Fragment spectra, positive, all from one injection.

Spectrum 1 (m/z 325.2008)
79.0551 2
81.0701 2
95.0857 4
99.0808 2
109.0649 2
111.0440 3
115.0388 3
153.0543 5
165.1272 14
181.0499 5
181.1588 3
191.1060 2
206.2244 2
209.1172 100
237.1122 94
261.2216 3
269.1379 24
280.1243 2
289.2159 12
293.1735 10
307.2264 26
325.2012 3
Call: Ion formula probably C18H29O5+. Confidence 0.54. Retention 306 s.
Assigned peaks: 325.2012: C18H29O5+ precursor; 293.1735: C17H25O4+ (CH4O lost); 269.1379: C14H21O5+ (C4H8 lost); 237.1122: C13H17O4+ (C5H12O lost); 209.1172: C12H17O3+; 181.0499: C9H9O4+; 165.1272: C11H17O+; 153.0543: C8H9O3+; 95.0857: C7H11+

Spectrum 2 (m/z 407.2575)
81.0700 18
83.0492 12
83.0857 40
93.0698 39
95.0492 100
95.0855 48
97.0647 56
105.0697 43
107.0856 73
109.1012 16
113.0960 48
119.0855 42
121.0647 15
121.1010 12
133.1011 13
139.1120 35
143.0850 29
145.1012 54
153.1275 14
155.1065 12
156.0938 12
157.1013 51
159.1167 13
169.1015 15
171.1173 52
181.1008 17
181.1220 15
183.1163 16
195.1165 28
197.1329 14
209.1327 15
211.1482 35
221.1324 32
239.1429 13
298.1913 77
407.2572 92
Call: Ion formula probably C27H35O3+. Confidence 0.81. Retention 312 s.
Assigned peaks: 407.2572: C27H35O3+ precursor; 239.1429: C17H19O+; 221.1324: C17H17+; 211.1482: C16H19+; 209.1327: C16H17+; 197.1329: C15H17+; 195.1165: C15H15+; 183.1163: C14H15+; 181.1220: C11H17O2+; 181.1008: C14H13+; 171.1173: C13H15+; 169.1015: C13H13+; 159.1167: C12H15+; 157.1013: C12H13+; 156.0938: C12H12+•; 155.1065: C9H15O2+; 153.1275: C10H17O+; 145.1012: C11H13+; 143.0850: C11H11+; 139.1120: C9H15O+; 133.1011: C10H13+; 121.1010: C9H13+; 121.0647: C8H9O+; 119.0855: C9H11+; 113.0960: C7H13O+; 109.1012: C8H13+; 107.0856: C8H11+; 105.0697: C8H9+; 97.0647: C6H9O+; 95.0855: C7H11+; 95.0492: C6H7O+; 93.0698: C7H9+; 83.0857: C6H11+; 83.0492: C5H7O+; 81.0700: C6H9+

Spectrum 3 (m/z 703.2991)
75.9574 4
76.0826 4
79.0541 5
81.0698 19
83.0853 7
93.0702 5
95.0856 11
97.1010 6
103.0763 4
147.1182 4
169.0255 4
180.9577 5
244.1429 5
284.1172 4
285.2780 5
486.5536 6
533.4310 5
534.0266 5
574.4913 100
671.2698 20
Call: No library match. No formula scored well. Low-mass fragments fit 97.1010 C7H13+, 95.0856 C7H11+, 93.0702 C7H9+, 83.0853 C6H11+, 81.0698 C6H9+, 79.0541 C6H7+. Retention 314 s.

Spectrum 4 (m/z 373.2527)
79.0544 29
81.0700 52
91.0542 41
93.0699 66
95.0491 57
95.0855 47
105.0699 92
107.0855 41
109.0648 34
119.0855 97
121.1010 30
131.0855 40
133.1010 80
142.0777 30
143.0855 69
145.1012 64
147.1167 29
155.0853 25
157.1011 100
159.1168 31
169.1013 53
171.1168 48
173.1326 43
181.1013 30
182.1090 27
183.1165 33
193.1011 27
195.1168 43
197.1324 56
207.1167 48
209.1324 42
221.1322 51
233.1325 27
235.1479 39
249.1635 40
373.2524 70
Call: Ion formula probably C27H33O+. Another ion of the same compound would help confirm this. Confidence 0.80. Retention 308 s.
Assigned peaks: 373.2524: C27H33O+ precursor; 249.1635: C19H21+; 235.1479: C18H19+; 233.1325: C18H17+; 221.1322: C17H17+; 209.1324: C16H17+; 207.1167: C16H15+; 197.1324: C15H17+; 195.1168: C15H15+; 193.1011: C15H13+; 183.1165: C14H15+; 182.1090: C14H14+•; 181.1013: C14H13+; 173.1326: C13H17+; 171.1168: C13H15+; 169.1013: C13H13+; 159.1168: C12H15+; 157.1011: C12H13+; 155.0853: C12H11+; 147.1167: C11H15+; 145.1012: C11H13+; 143.0855: C11H11+; 142.0777: C11H10+•; 133.1010: C10H13+; 131.0855: C10H11+; 121.1010: C9H13+; 119.0855: C9H11+; 109.0648: C7H9O+; 107.0855: C8H11+; 105.0699: C8H9+; 95.0855: C7H11+; 95.0491: C6H7O+; 93.0699: C7H9+; 91.0542: C7H7+; 81.0700: C6H9+; 79.0544: C6H7+

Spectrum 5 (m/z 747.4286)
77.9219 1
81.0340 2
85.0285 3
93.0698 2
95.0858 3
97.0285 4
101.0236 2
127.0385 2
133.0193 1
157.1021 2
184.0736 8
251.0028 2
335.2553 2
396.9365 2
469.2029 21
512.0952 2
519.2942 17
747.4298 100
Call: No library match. No formula scored well. Low-mass fragments fit 101.0236 C4H5O3+, 97.0285 C5H5O2+, 95.0858 C7H11+, 93.0698 C7H9+, 85.0285 C4H5O2+, 81.0340 C5H5O+. Retention 320 s.

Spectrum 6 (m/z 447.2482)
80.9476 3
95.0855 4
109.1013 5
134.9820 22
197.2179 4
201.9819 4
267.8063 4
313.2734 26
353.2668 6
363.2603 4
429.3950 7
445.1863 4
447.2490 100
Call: [M+Na]+ of C20H41O7P; a weak lead is CCCCCCCCCCCCCCCC(=O)OCC(O)COP(=O)(O)OC or something close to it. Likely class: Glycerophospholipids. A better scan would help confirm this. Confidence 0.58. Retention 323 s.
Assigned peaks: 447.2490: C20H41NaO7P+ precursor; 353.2668: C19H38NaO4+ (CH3O3P lost); 313.2734: C19H37O3+; 134.9820: CH5NaO4P+; 109.1013: C8H13+; 95.0855: C7H11+
Candidates for C20H41O7P [M+Na]+, with the chance of each: CCCCCCCCCCCCCCCC(=O)OCC(O)COP(=O)(O)OC, p=0.58; CCCCCCCCCCCCCCCC(=O)OC(CO)COP(=O)(O)OC (in silico), p=0.04; something else, p=0.38

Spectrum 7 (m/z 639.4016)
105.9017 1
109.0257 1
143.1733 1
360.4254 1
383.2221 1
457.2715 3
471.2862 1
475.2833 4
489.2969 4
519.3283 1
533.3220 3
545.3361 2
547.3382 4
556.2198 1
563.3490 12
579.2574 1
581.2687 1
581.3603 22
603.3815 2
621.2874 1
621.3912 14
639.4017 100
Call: Likely formula C40H56O5 ([M+Na]+, ion C40H56NaO5+). Another ion of the same compound would help confirm this. Confidence 0.70. Retention 324 s.
Assigned peaks: 639.4017: C40H56NaO5+ precursor; 621.3912: C40H54NaO4+ (H2O lost); 563.3490: C37H48NaO3+ (C3H8O2 lost); 547.3382: C33H48NaO5+ (C7H8 lost); 533.3220: C32H46NaO5+; 489.2969: C30H42NaO4+; 471.2862: C30H40NaO3+; 457.2715: C29H38NaO3+; 109.0257: C4H6NaO2+

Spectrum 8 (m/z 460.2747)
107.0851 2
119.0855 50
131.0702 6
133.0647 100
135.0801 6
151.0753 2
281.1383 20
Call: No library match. No formula scored well. Low-mass fragments fit 131.0702 C6H11O3+, 119.0855 C9H11+. Retention 306 s.

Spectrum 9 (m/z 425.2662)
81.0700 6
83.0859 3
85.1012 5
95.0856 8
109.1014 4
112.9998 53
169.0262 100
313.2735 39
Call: [M+H]+ of C20H41O7P; a weak lead is CCCCCCCCCCCCCCCC(=O)OCC(O)COP(=O)(O)OC or something close to it. Likely class: Glycerophospholipids. Confidence 0.62. Retention 321 s.
Assigned peaks: 313.2735: C19H37O3+; 169.0262: C4H10O5P+; 112.9998: CH6O4P+; 109.1014: C8H13+; 95.0856: C7H11+; 85.1012: C6H13+; 81.0700: C6H9+
Candidates for C20H41O7P [M+H]+, with the chance of each: CCCCCCCCCCCCCCCC(=O)OCC(O)COP(=O)(O)OC, p=0.62; CCCCCCCCCCCCCCCC(=O)OC(CO)COP(=O)(O)OC (in silico), p=0.05; something else, p=0.33

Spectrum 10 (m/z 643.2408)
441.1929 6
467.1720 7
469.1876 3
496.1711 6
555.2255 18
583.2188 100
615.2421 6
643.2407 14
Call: Likely formula C34H34N4O9 ([M+H]+, ion C34H35N4O9+). Confidence 0.84. Retention 322 s.
Assigned peaks: 643.2407: C34H35N4O9+ precursor; 583.2188: C32H31N4O7+ (C2H4O2 lost); 496.1711: C25H26N3O8+; 441.1929: C26H25N4O3+

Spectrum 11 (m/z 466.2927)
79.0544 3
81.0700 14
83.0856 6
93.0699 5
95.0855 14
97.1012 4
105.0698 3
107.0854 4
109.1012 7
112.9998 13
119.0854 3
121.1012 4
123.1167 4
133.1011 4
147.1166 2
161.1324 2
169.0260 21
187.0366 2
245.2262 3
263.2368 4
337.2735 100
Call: [M+NH4]+ of C22H41O7P; a weak lead is CCCCCC=CCC=CCCCCCCCC(=O)OCC(O)COP(=O)(O)OC or something close to it. Likely class: Glycerophospholipids. Confidence 0.52. Retention 311 s.
Assigned peaks: 337.2735: C21H37O3+; 169.0260: C4H10O5P+; 123.1167: C9H15+; 112.9998: CH6O4P+; 109.1012: C8H13+; 97.1012: C7H13+; 95.0855: C7H11+; 93.0699: C7H9+; 83.0856: C6H11+; 81.0700: C6H9+
Candidates for C22H41O7P [M+NH4]+, with the chance of each: CCCCCC=CCC=CCCCCCCCC(=O)OCC(O)COP(=O)(O)OC, p=0.52; CCCCCC=CCC=CCCCCCCCC(=O)OC(CO)COP(=O)(O)OC (in silico), p=0.04; something else, p=0.44

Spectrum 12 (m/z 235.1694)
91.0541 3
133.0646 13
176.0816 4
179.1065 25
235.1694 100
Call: Likely formula C15H22O2 ([M+H]+, ion C15H23O2+). Confidence 0.89. Retention 313 s.
Assigned peaks: 235.1694: C15H23O2+ precursor; 179.1065: C11H15O2+ (C4H8 lost); 133.0646: C9H9O+; 91.0541: C7H7+
Candidates for C15H22O2 [M+H]+, with the chance of each: butan-2-yl 4-tert-butylbenzoate, CCC(C)OC(=O)c1ccc(C(C)(C)C)cc1, p=0.07; 4-methoxy-2,3,5-trimethyl-6-(3-methylbut-3-enyl)phenol, C=C(C)CCc1c(C)c(OC)c(C)c(C)c1O, p=0.04; 8-ethyl-2,2,4,5-tetramethyl-3,4-dihydrochromen-7-ol, CCc1c(O)cc(C)c2c1OC(C)(C)CC2C, p=0.03; something else, p=0.86

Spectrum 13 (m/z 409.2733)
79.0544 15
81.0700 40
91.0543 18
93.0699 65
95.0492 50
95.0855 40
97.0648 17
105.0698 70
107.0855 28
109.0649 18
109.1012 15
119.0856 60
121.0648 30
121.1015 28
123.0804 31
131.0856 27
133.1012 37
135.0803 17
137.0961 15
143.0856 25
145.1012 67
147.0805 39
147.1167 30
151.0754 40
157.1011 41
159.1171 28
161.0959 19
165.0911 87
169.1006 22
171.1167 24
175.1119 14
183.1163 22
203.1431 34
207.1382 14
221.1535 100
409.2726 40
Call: Likely formula C27H36O3 ([M+H]+, ion C27H37O3+). Confidence 0.82. Retention 319 s.
Assigned peaks: 409.2726: C27H37O3+ precursor; 221.1535: C14H21O2+; 207.1382: C13H19O2+; 203.1431: C14H19O+; 183.1163: C14H15+; 175.1119: C12H15O+; 171.1167: C13H15+; 169.1006: C13H13+; 165.0911: C10H13O2+; 161.0959: C11H13O+; 159.1171: C12H15+; 157.1011: C12H13+; 151.0754: C9H11O2+; 147.1167: C11H15+; 147.0805: C10H11O+; 145.1012: C11H13+; 143.0856: C11H11+; 137.0961: C9H13O+; 135.0803: C9H11O+; 133.1012: C10H13+; 131.0856: C10H11+; 123.0804: C8H11O+; 121.1015: C9H13+; 121.0648: C8H9O+; 119.0856: C9H11+; 109.1012: C8H13+; 109.0649: C7H9O+; 107.0855: C8H11+; 105.0698: C8H9+; 97.0648: C6H9O+; 95.0855: C7H11+; 95.0492: C6H7O+; 93.0699: C7H9+; 91.0543: C7H7+; 81.0700: C6H9+; 79.0544: C6H7+
Candidates for C27H36O3 [M+H]+, with the chance of each: Apo-10'-violaxanthal, CC(C=CC=O)=CC=CC=C(C)C=CC=C(C)C=CC12OC1(C)CC(O)CC2(C)C, p=0.23; CC(C=CC=O)=CC=CC=C(C)C=CC=C(C)C1C=C2C(C)(C)CC(O)CC2(C)O1 (in silico), p=0.05; CC(=O)CCCC(C)(C)C(=O)C=CC(C)=CC=CC(C)=CC=CC=C(C)C=CC=O, p=0.03; something else, p=0.69

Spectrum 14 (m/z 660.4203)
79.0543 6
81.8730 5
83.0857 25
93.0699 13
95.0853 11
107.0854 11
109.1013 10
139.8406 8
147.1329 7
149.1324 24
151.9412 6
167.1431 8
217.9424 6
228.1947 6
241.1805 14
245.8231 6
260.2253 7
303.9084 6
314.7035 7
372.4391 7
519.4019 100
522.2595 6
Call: The ion is C34H63NO9P+. Retention 318 s.

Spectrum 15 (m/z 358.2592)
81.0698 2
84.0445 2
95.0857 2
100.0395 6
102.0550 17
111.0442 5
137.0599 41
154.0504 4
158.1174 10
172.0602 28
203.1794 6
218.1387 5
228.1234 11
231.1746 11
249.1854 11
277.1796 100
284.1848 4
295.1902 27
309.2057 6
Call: Ion formula probably C19H36NO5+. Confidence 0.62. Retention 321 s.
Assigned peaks: 309.2057: C18H29O4+ (CH7NO lost); 295.1902: C17H27O4+ (C2H9NO lost); 284.1848: C15H26NO4+ (C4H10O lost); 277.1796: C17H25O3+ (C2H11NO2 lost); 249.1854: C16H25O2+; 231.1746: C16H23O+; 228.1234: C11H18NO4+; 218.1387: C10H20NO4+; 172.0602: C7H10NO4+; 158.1174: C8H16NO2+; 154.0504: C7H8NO3+; 137.0599: C8H9O2+; 111.0442: C6H7O2+

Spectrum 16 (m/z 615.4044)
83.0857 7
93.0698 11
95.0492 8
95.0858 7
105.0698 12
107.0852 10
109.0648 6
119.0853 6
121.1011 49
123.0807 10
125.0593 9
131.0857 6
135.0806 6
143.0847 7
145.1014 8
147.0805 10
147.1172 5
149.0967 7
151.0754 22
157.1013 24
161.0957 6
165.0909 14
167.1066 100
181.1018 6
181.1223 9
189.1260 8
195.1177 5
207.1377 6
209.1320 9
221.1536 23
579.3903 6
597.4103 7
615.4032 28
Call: Ion formula probably C40H55O5+. Confidence 0.68. Retention 307 s.
Assigned peaks: 615.4032: C40H55O5+ precursor; 221.1536: C14H21O2+; 209.1320: C16H17+; 207.1377: C13H19O2+; 195.1177: C15H15+; 181.1223: C11H17O2+; 181.1018: C14H13+; 167.1066: C10H15O2+; 165.0909: C10H13O2+; 161.0957: C11H13O+; 157.1013: C12H13+; 151.0754: C9H11O2+; 149.0967: C10H13O+; 147.1172: C11H15+; 147.0805: C10H11O+; 145.1014: C11H13+; 143.0847: C11H11+; 135.0806: C9H11O+; 131.0857: C10H11+; 125.0593: C7H9O2+; 123.0807: C8H11O+; 121.1011: C9H13+; 119.0853: C9H11+; 109.0648: C7H9O+; 107.0852: C8H11+; 105.0698: C8H9+; 95.0858: C7H11+; 95.0492: C6H7O+; 93.0698: C7H9+; 83.0857: C6H11+

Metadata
Species: Cucumis melo
Mass spectrometer: Q Exactive
Sample: material: leaf 1; treatment: Pseudomonas 3610
Project: bacterized plants
